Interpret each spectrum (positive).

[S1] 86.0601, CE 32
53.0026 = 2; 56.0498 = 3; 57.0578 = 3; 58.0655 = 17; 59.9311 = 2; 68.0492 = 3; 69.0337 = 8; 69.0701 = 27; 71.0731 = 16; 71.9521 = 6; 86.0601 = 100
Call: Likely formula C4H7NO ([M+H]+, ion C4H8NO+). The spectrum may be mixed. Elutes at 335 s.

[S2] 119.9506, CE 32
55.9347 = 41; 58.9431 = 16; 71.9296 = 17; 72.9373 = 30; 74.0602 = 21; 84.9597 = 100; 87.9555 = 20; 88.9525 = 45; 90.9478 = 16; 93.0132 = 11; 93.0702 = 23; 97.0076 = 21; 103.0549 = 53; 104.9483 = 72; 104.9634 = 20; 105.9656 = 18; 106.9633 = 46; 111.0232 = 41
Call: Likely inorganic or metal-containing ion. The spectrum may be mixed. Elutes at 335 s.

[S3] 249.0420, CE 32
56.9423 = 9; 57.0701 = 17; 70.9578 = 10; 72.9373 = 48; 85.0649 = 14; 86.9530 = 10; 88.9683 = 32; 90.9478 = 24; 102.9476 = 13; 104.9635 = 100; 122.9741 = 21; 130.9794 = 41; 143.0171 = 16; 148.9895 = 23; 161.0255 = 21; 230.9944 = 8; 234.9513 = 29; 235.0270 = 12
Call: Likely inorganic or metal-containing ion. Elutes at 336 s.

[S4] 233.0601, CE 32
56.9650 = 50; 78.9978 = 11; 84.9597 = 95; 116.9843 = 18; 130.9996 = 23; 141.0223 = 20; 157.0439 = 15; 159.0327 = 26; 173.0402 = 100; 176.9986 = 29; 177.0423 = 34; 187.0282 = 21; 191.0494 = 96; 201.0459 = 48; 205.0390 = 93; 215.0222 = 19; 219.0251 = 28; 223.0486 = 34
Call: Losses from the precursor: C2H2O to 191.0494, C2H4O2 to 173.0402. The spectrum may be mixed. Elutes at 336 s.

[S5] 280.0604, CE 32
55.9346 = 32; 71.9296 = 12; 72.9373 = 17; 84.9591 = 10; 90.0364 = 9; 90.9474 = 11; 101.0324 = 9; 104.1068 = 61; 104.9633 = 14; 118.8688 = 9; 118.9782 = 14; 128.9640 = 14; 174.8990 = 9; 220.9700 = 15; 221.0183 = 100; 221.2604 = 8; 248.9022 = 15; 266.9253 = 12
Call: Likely inorganic or metal-containing ion. Elutes at 337 s.

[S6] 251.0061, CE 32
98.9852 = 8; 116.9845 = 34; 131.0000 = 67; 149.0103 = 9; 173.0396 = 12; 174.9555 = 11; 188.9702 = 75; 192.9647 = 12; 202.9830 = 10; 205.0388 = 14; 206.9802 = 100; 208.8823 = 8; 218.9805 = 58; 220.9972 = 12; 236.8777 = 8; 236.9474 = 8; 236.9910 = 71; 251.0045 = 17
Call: Likely inorganic or metal-containing ion. The spectrum may be mixed. Elutes at 337 s.

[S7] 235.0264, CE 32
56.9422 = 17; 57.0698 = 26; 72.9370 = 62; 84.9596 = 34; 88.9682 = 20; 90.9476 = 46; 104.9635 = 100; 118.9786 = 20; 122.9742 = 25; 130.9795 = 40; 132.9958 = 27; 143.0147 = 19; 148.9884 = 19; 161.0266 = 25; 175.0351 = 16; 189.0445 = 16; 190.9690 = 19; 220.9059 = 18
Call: Likely inorganic or metal-containing ion. The spectrum may be mixed. Elutes at 337 s.

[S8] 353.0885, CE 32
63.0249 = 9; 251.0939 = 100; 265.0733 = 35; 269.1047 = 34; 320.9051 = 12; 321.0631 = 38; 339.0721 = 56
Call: Losses from the precursor: CH4O to 321.0631. Formula candidates: C17H13N4O5+ 0.23. Elutes at 337 s.

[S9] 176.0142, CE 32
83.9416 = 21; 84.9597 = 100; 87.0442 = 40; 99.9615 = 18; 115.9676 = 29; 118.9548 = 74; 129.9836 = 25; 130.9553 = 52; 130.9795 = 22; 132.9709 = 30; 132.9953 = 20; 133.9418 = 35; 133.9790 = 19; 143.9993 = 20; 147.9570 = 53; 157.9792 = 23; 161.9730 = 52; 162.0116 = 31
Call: Likely inorganic or metal-containing ion. The spectrum may be mixed. Elutes at 337 s.

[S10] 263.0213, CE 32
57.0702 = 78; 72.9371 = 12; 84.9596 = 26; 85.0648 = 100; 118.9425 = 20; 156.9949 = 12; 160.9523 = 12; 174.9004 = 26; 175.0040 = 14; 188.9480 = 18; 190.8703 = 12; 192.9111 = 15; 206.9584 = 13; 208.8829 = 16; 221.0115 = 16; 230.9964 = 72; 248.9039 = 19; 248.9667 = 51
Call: Losses from the precursor: C2H2O to 221.0115, C4H8 to 206.9584. Low-mass fragments fit 85.0648 C5H9O+, 57.0702 C4H9+. Elutes at 337 s.

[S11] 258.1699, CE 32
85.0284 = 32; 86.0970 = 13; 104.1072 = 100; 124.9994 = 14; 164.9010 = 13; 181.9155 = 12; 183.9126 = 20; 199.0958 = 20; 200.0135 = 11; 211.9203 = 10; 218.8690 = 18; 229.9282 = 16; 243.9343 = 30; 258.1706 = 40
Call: The ion is C13H24NO4+. A better scan would help confirm this. The spectrum may be mixed. Elutes at 338 s.
Peak assignments: m/z 85.0284 C4H5O2+ (loss of C9H19NO2); m/z 86.0970 C5H12N+ (loss of C8H12O4); m/z 104.1072 C5H14NO+ (loss of C8H10O3); m/z 199.0958 C10H15O4+ (loss of C3H9N); m/z 258.1706 C13H24NO4+ (precursor)

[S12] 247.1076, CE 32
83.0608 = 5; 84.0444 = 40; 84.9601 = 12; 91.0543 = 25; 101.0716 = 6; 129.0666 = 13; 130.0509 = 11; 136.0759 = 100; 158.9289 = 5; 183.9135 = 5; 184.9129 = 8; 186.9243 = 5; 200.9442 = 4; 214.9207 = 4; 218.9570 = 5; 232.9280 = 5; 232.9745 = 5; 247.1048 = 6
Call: [M+H-H2O]+ of C13H16N2O4; best candidate, uncertain: Phenylacetylglutamine, NC(=O)CCC(NC(=O)Cc1ccccc1)C(=O)O. Another ion of the same compound would help confirm this. The spectrum may be mixed. Elutes at 341 s.
Peak assignments: m/z 83.0608 C4H7N2+ (loss of C9H8O3); m/z 84.0444 C4H6NO+ (loss of C9H9NO2); m/z 91.0543 C7H7+ (loss of C6H8N2O3); m/z 101.0716 C4H9N2O+ (loss of C9H6O2); m/z 129.0666 C5H9N2O2+ (loss of C8H6O); m/z 130.0509 C5H8NO3+ (loss of C8H7N); m/z 136.0759 C8H10NO+ (loss of C5H5NO2)

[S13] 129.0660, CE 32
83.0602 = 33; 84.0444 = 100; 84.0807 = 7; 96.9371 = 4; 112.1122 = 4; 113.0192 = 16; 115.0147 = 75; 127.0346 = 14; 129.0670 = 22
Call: [M+H-H2O]+ of C5H10N2O3; best candidate, uncertain: Glutamine, NC(=O)CCC(N)C(=O)O. The spectrum may be mixed. Elutes at 341 s.
Chance of each structure for C5H10N2O3 [M+H-H2O]+: Glutamine, NC(=O)CCC(N)C(=O)O: 0.65; not listed: 0.35
Peak assignments: m/z 83.0602 C4H7N2+ (loss of CH2O2); m/z 84.0444 C4H6NO+ (loss of CH3NO); m/z 129.0670 C5H9N2O2+ (precursor)

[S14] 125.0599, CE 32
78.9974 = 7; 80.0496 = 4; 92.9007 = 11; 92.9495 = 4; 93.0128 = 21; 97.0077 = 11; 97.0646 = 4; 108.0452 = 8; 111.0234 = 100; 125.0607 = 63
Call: Tentative composition C7H9O2+. The call may need more than this one scan. Much of the strong signal is not assigned to this ion. The spectrum may be mixed. Elutes at 341 s.

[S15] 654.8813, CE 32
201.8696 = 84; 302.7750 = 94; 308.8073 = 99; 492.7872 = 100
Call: Likely inorganic or metal-containing ion. Elutes at 343 s.

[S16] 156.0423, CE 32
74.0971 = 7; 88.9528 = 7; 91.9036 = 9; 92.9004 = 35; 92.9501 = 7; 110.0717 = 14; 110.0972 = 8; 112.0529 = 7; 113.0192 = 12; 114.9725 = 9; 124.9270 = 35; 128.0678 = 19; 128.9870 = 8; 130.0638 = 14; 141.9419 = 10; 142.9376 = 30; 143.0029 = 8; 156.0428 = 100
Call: Unknown. The spectrum may be mixed. Elutes at 343 s.

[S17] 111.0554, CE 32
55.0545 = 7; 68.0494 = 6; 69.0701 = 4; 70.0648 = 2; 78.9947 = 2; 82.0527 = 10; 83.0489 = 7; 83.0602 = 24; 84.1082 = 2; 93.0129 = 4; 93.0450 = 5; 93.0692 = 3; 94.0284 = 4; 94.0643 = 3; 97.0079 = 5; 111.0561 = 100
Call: Likely formula C5H6N2O ([M+H]+, ion C5H7N2O+). The spectrum may be mixed. Elutes at 343 s.
Chance of each structure for C5H6N2O [M+H]+: Imidazole-4-acetaldehyde, O=CCc1c[nH]cn1: 0.25; not listed: 0.75
Peak assignments: m/z 55.0545 C4H7+ (loss of CN2O); m/z 68.0494 C4H6N+ (loss of HNCO); m/z 83.0602 C4H7N2+ (loss of CO); m/z 93.0450 C5H5N2+ (loss of H2O); m/z 94.0284 C5H4NO+ (loss of NH3); m/z 111.0561 C5H7N2O+ (precursor)

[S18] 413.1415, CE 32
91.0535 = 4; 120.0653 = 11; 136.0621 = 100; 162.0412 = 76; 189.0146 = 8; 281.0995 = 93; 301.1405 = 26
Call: Likely N6-Threonylcarbamoyladenosine, CC(O)C(NC(=O)Nc1ncnc2c1ncn2C1OC(CO)C(O)C1O)C(=O)O (C15H20N6O8, [M+H]+). Class: Purine nucleosides. Elutes at 344 s.
Chance of each structure for C15H20N6O8 [M+H]+: N6-Threonylcarbamoyladenosine, CC(O)C(NC(=O)Nc1ncnc2c1ncn2C1OC(CO)C(O)C1O)C(=O)O: 0.75; not listed: 0.25
Peak assignments: m/z 91.0535 C7H7+; m/z 120.0653 C4H10NO3+ (piece *NC(C(=O)O)C(C)O); m/z 136.0621 C5H6N5+ protonated adenine; m/z 162.0412 C6H4N5O+; m/z 189.0146 C5H5N2O6+; m/z 281.0995 C10H13N6O4+ (piece *n1cnc2c(NC(=O)NC(C(=O)O)C(C)O)ncnc21)

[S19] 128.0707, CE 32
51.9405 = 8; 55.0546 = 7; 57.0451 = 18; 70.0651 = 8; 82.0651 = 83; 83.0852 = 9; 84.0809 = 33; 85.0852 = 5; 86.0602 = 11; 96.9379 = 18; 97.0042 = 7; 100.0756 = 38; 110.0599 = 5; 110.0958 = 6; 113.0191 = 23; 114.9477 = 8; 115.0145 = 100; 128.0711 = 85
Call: The ion is C6H10NO2+. Class: Carboxylic acids and derivatives. The spectrum may be mixed. Elutes at 345 s.
Chance of each structure: 2,3,4,5-tetrahydropyridine-2-carboxylic acid, O=C(O)C1CCCC=N1 as [M+H]+: 0.12; O=C(O)C1CCC(O)CN1 as [M+H-H2O]+: 0.06; Allysine, NC(CCCC=O)C(=O)O as [M+H-H2O]+: 0.04; not listed: 0.78
Peak assignments: m/z 55.0546 C4H7+ (loss of C2H3NO2); m/z 70.0651 C4H8N+ (loss of C2H2O2); m/z 82.0651 C5H8N+ (loss of CH2O2); m/z 84.0809 C5H10N+ (loss of CO2); m/z 86.0602 C4H8NO+ (loss of C2H2O); m/z 100.0756 C5H10NO+ (loss of CO); m/z 110.0599 C6H8NO+ (loss of H2O); m/z 128.0711 C6H10NO2+ (precursor)

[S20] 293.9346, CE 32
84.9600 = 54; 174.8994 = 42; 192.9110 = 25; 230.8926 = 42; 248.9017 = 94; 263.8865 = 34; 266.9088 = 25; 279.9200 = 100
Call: Likely inorganic or metal-containing ion. Elutes at 346 s.

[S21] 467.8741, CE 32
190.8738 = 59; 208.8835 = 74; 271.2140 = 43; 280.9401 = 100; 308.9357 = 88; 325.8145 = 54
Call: Likely inorganic or metal-containing ion. Elutes at 346 s.

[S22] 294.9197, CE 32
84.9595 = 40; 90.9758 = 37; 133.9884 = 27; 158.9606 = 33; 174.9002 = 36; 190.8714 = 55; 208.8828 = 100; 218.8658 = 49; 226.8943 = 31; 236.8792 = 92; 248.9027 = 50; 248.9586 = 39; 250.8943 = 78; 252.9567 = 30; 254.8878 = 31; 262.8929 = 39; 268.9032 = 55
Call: Likely inorganic or metal-containing ion. Elutes at 346 s.

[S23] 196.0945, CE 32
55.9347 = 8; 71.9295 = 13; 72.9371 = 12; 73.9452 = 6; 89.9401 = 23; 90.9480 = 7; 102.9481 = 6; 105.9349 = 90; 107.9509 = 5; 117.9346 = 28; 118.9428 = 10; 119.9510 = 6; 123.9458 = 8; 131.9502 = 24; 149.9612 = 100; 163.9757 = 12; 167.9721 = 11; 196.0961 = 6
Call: Likely inorganic or metal-containing ion. The spectrum may be mixed. Elutes at 346 s.

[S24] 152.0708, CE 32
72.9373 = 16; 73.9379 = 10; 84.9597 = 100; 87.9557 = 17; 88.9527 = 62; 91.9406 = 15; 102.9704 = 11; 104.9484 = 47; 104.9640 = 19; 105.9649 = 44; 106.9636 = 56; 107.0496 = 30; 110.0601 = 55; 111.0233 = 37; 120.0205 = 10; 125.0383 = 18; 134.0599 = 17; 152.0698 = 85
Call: Likely formula C8H9NO2 ([M+H]+, ion C8H10NO2+). Much of the strong signal is not assigned to this ion. The spectrum may be mixed. Elutes at 346 s.

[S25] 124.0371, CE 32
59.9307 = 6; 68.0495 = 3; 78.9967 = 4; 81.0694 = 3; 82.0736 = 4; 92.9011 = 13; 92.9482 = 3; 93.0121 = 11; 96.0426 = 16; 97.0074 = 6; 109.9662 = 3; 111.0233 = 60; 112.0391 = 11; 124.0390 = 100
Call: No confident match or formula. The spectrum may be mixed. Elutes at 346 s.

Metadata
Source: Homo sapiens
Instrument: Thermo Q Exactive HF-X Orbitrap
Preparation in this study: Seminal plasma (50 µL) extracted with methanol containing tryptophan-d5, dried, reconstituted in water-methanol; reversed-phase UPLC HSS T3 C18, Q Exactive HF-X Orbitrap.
Run type: standard
Material: NIST SRM 1950 blood plasma
Run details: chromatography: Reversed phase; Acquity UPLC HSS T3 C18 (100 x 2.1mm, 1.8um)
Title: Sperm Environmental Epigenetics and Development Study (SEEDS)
